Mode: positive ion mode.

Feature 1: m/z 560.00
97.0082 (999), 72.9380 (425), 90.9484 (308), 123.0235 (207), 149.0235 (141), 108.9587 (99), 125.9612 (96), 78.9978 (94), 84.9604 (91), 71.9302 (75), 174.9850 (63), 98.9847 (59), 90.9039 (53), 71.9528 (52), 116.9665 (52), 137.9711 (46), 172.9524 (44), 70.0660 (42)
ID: Reads as inorganic or metal-containing ion. Observed at 117 s.

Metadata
Mass spectrometer: Q Exactive
Run type: blank
Title: Sewage Sludge samples from March-June 2020
